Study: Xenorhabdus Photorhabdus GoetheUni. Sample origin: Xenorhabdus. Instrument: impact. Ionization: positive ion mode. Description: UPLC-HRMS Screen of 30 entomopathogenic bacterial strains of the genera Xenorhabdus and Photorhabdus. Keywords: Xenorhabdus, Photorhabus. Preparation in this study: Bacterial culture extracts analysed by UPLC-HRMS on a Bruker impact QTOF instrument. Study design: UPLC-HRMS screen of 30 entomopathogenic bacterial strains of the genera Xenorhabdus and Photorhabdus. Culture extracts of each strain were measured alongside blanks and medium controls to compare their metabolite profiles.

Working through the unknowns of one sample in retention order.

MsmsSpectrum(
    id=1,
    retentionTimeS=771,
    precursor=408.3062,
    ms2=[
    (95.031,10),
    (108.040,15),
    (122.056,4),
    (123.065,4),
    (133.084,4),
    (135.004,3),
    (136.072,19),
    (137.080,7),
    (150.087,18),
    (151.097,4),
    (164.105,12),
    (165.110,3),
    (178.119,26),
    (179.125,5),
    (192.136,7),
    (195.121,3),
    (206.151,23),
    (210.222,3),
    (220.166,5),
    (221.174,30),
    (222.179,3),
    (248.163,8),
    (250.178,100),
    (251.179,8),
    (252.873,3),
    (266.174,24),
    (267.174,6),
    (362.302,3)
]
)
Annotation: Tentative formulas, best first: C24H42NO4+ 0.66. The first would be C24H41NO4 as [M+H]+. Assuming C24H42NO4+: fragments: 266.174 C15H24NO3+, 250.178 C15H24NO2+, 248.163 C15H22NO2+, 221.174 C11H25O4+, 220.166 C14H22NO+, 206.151 C13H20NO+, 192.136 C12H18NO+, 164.105 C10H14NO+, 137.080 C5H13O4+, 95.031 C2H7O4+.

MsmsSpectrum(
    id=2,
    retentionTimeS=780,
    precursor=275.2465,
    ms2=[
    (95.058,97,"C5H7N2+"),
    (96.065,17),
    (107.059,33,"C6H7N2+"),
    (108.066,10),
    (120.066,5),
    (120.080,3),
    (121.075,30,"C7H9N2+"),
    (122.082,24),
    (131.073,3),
    (134.083,6),
    (134.097,6),
    (135.090,48,"C8H11N2+"),
    (136.097,7),
    (147.090,5,"C9H11N2+"),
    (148.097,4),
    (149.105,6,"C9H13N2+"),
    (150.108,4),
    (163.122,12,"C10H15N2+"),
    (177.137,10,"C11H17N2+ (C7H14 lost)"),
    (191.154,6,"C12H19N2+ (C6H12 lost)"),
    (205.168,7,"C13H21N2+ (C5H10 lost)"),
    (207.187,4),
    (219.184,13,"C14H23N2+ (C4H8 lost)"),
    (220.191,3),
    (233.200,5,"C15H25N2+ (C3H6 lost)"),
    (246.219,4),
    (248.236,13,"C17H30N+ (HCN lost)"),
    (275.248,100,"C18H31N2+ (precursor)")
]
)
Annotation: Ion formula probably C18H31N2+. Confidence 0.82.

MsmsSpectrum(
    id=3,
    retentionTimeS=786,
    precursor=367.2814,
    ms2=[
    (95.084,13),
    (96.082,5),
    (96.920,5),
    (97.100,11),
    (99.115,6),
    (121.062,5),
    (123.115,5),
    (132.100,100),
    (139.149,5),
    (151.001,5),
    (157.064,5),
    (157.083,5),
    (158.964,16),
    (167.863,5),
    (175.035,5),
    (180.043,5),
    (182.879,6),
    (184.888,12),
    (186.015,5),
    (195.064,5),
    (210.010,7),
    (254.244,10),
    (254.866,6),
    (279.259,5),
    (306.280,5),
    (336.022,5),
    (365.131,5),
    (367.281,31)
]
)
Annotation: Low-mass fragments fit 99.115 C7H15+, 97.100 C7H13+, 96.082 C6H10N+.

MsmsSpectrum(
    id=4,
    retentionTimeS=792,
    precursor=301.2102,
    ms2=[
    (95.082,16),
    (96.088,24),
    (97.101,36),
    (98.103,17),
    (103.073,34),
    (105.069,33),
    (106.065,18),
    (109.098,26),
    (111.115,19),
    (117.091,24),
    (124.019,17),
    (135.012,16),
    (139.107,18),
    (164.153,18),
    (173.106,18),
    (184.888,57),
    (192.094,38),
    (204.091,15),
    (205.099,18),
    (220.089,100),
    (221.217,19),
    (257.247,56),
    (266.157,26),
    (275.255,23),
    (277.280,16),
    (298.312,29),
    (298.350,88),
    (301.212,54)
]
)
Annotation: Low-mass fragments fit 111.115 C8H15+, 97.101 C7H13+.

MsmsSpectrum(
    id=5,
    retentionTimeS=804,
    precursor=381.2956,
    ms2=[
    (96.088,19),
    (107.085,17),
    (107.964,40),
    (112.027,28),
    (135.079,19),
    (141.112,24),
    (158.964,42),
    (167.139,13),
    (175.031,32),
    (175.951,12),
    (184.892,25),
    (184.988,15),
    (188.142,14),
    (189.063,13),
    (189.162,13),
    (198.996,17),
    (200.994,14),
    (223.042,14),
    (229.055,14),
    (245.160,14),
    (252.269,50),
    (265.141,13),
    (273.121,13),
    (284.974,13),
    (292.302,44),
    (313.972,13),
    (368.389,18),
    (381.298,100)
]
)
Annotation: Ion formula probably C21H42NaO4+. This ion alone may not settle the call. Some main peaks are unassigned, so the spectrum may be mixed.

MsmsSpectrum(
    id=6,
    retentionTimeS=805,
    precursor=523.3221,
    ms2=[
    (95.084,2),
    (97.101,1),
    (109.100,1),
    (121.099,1),
    (133.085,1),
    (159.066,9),
    (160.068,4),
    (161.067,1),
    (181.047,3),
    (213.964,1),
    (247.242,1),
    (265.251,2,"C18H33O+"),
    (266.254,1),
    (268.265,1),
    (283.176,1),
    (305.244,2),
    (309.281,1),
    (365.265,10),
    (366.271,2),
    (381.299,8,"C23H41O4+"),
    (382.301,5),
    (383.304,3),
    (403.281,8),
    (404.287,2),
    (463.302,42),
    (464.306,10),
    (465.309,3),
    (523.323,100,"C27H48NaO8+ (precursor)")
]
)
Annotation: Tentatively 2,3-diacetyloxypropyl 12-acetyloxyoctadecanoate, CCCCCCC(CCCCCCCCCCC(=O)OCC(COC(C)=O)OC(C)=O)OC(C)=O or a related isomer (C27H48O8, [M+Na]+). Confidence 0.51.
Ranked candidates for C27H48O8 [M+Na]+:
- 2,3-diacetyloxypropyl 12-acetyloxyoctadecanoate, CCCCCCC(CCCCCCCCCCC(=O)OCC(COC(C)=O)OC(C)=O)OC(C)=O, p=37%
- 1,3-diacetyloxypropan-2-yl 12-acetyloxyoctadecanoate, CCCCCCC(CCCCCCCCCCC(=O)OC(COC(C)=O)COC(C)=O)OC(C)=O, p=7%
- CCCCCCCC(CCCCCCCCCC(=O)OCC(COC(C)=O)OC(C)=O)OC(C)=O, p=6%
- 2,3-diacetyloxypropyl 3-acetyloxyoctadecanoate, CCCCCCCCCCCCCCCC(CC(=O)OCC(COC(C)=O)OC(C)=O)OC(C)=O, p=3%
- none of these, p=47%

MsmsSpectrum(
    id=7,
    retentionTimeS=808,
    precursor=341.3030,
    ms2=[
    (95.084,38,"C7H11+"),
    (96.088,4),
    (97.064,2,"C6H9O+"),
    (97.099,26,"C7H13+"),
    (98.103,2),
    (99.114,12,"C7H15+"),
    (101.059,3,"C5H9O2+"),
    (103.074,5,"C5H11O2+"),
    (109.099,23,"C8H13+"),
    (111.080,2,"C7H11O+"),
    (111.116,3,"C8H15+"),
    (113.131,5,"C8H17+"),
    (114.090,4),
    (117.091,5,"C6H13O2+"),
    (123.115,15,"C9H15+"),
    (125.131,4,"C9H17+"),
    (127.148,2,"C9H19+"),
    (133.085,2),
    (135.115,3,"C10H15+"),
    (137.130,5,"C10H17+"),
    (141.165,2),
    (151.147,3,"C11H19+"),
    (167.142,2,"C11H19O+"),
    (187.167,2,"C11H23O2+"),
    (249.254,3,"C18H33+ (C3H8O3 lost)"),
    (267.273,4),
    (285.278,16,"C18H37O2+ (C3H4O lost)"),
    (341.304,100,"C21H41O3+ (precursor)")
]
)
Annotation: Ion formula probably C21H41O3+. Confidence 0.80.

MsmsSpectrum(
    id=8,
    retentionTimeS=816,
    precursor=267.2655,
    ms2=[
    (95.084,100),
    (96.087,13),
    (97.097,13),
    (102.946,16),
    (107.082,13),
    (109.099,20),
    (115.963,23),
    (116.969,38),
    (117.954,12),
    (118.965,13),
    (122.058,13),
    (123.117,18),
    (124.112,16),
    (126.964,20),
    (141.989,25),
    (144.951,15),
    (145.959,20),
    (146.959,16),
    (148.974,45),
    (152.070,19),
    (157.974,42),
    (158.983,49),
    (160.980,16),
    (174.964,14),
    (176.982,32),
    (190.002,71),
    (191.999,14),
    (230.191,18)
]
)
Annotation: Ion formula probably C18H35O+. A better scan would help confirm this. Some main peaks are unassigned, so the spectrum may be mixed.

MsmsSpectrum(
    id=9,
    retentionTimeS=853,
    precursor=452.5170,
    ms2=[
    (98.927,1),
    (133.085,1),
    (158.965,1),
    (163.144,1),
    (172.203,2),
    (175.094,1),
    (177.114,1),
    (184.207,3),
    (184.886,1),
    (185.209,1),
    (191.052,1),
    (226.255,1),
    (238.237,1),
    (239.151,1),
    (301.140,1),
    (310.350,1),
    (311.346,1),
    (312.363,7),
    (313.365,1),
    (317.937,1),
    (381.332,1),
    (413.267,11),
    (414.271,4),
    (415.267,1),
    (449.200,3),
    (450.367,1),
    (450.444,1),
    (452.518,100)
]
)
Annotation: Ion formula probably C31H66N+. A better scan would help confirm this.

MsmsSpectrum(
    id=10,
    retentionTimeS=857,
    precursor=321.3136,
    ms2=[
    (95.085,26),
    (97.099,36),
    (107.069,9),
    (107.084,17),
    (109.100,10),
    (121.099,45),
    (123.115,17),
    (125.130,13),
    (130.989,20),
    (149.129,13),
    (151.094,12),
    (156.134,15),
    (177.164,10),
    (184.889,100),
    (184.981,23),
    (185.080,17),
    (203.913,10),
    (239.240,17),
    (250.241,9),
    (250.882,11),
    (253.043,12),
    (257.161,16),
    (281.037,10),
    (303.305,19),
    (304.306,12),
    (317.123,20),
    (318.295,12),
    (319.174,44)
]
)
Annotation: The ion is C22H41O+. A better scan would help confirm this. Some main peaks are unassigned, so the spectrum may be mixed.

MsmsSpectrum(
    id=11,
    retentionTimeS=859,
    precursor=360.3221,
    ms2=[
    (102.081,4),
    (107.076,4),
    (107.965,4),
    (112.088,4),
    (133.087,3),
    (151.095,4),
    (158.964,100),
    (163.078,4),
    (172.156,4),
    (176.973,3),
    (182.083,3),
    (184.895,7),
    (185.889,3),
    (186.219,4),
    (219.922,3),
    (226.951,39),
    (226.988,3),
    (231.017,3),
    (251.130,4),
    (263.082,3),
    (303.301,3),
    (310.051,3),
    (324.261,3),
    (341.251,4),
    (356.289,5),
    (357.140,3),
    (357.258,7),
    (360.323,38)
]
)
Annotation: The ion is C22H43NNaO+. This ion alone may not settle the call. Some main peaks are unassigned, so the spectrum may be mixed.

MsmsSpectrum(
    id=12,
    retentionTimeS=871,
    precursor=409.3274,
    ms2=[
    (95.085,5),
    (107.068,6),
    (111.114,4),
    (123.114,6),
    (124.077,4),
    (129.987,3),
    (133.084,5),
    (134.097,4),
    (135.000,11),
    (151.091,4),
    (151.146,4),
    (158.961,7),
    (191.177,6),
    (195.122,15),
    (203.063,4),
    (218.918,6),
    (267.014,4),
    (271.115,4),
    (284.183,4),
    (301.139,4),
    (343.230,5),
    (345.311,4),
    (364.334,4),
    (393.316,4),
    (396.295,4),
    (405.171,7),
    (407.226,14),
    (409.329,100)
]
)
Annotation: The ion is C23H46NaO4+. This ion alone may not settle the call.

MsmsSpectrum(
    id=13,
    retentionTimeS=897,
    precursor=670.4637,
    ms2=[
    (95.083,7,"C7H11+"),
    (97.098,2),
    (107.084,3),
    (109.100,4,"C8H13+"),
    (111.042,9,"C6H7O2+"),
    (119.084,100,"C9H11+"),
    (120.087,9),
    (123.116,5,"C9H15+"),
    (129.053,8,"C6H9O3+"),
    (133.063,4),
    (135.079,18,"C9H11O+"),
    (158.963,4),
    (226.951,11),
    (239.236,38,"C16H31O+"),
    (240.240,6),
    (265.962,5),
    (311.296,2),
    (362.928,2),
    (367.284,3),
    (385.294,28),
    (386.298,7),
    (501.354,4),
    (519.367,13,"C31H51O6+"),
    (520.370,4),
    (653.439,4)
]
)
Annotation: Ion formula probably C40H64NO7+. Confidence 0.85.

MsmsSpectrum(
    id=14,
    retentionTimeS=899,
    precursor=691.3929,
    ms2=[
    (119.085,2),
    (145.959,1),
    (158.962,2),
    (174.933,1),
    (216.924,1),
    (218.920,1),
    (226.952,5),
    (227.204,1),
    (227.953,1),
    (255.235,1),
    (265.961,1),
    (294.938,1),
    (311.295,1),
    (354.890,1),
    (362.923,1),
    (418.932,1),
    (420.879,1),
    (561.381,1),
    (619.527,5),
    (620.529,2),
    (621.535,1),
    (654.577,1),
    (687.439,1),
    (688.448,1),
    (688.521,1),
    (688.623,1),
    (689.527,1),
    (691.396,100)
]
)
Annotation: Ion formula probably C40H60KO7+. This ion alone may not settle the call.

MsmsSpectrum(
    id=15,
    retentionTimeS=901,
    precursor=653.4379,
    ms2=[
    (95.083,8,"C7H11+"),
    (101.069,4),
    (106.951,4),
    (107.965,4),
    (111.043,5,"C6H7O2+"),
    (119.084,100,"C9H11+"),
    (120.088,4),
    (129.053,7,"C6H9O3+"),
    (133.064,8,"C9H9O+"),
    (133.084,5),
    (135.080,8,"C9H11O+"),
    (151.149,3),
    (158.964,22),
    (174.937,3),
    (175.033,4),
    (226.951,45),
    (239.237,8,"C16H31O+"),
    (240.240,3),
    (242.923,10),
    (243.941,12),
    (265.962,5),
    (362.923,9),
    (385.294,10,"C22H41O5+"),
    (430.912,5),
    (520.385,3),
    (649.452,4),
    (649.567,5),
    (651.571,3)
]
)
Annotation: Ion formula probably C40H61O7+. This ion alone may not settle the call. Confidence 0.82.
